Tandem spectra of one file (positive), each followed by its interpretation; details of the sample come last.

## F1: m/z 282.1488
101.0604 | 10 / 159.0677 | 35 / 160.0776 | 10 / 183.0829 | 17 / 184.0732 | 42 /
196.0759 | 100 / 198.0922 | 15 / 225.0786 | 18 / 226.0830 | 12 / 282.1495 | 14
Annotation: Low-mass fragments fit 101.0604 C5H9O2+. No formula scored well. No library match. Observed at 5.9 min.

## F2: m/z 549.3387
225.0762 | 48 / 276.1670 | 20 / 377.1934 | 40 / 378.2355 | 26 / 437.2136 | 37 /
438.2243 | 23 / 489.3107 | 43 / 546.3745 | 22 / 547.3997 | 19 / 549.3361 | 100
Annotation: Ion formula probably C29H50NaO8+. A better scan would help confirm this. Observed at 9.0 min.

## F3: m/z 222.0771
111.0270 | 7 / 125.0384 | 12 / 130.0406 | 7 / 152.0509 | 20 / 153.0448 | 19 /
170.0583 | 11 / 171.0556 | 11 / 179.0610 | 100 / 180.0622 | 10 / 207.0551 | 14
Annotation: No formula scored well. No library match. Observed at 4.2 min.

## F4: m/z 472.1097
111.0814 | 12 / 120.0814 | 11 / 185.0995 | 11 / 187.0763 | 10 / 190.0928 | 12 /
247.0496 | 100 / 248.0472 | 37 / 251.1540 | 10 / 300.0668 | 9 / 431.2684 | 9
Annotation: Low-mass fragments fit 120.0814 C8H10N+, 111.0814 C7H11O+. No formula scored well. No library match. Observed at 4.4 min.

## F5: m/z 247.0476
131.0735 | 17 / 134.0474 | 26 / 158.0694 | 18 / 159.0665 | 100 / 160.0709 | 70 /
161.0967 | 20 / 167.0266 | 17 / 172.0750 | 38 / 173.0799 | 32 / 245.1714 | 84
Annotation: Composition C13H8N2NaO2+; not identified further. Another ion of the same compound would help confirm this. Much of the strong signal is not assigned to this ion. Observed at 4.8 min.

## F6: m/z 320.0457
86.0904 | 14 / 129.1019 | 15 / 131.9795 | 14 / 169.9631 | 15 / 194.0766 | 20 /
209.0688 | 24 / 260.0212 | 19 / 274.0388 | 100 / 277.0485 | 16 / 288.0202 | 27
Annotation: Neutral losses: CH4O to 288.0202, CH2O2 to 274.0388. Ion formula probably C13H16Cl2NO4+. Estimated probability 0.55. Observed at 3.9 min.

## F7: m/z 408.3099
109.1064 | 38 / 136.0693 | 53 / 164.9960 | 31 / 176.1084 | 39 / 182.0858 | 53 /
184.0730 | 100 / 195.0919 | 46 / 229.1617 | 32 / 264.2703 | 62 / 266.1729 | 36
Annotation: No formula scored well. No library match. Observed at 8.8 min.

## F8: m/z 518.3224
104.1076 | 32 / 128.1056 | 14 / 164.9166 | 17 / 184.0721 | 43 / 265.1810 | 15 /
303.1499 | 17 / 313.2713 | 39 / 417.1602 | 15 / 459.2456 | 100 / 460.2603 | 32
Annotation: Neutral losses: C3H9N to 459.2456. Likely the lipid LPC 16:0 (C24H50NO7P, [M+Na]+). Estimated probability 0.74. Observed at 6.7 min.

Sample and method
Sample origin: Pseudomonas aeruginosa
Mass spectrometer: maXis
This injection: strain: PACF08; treatment: no bicarbonate (control)
Data set: Bicarbonate and Pseudomonas 3D
MassIVE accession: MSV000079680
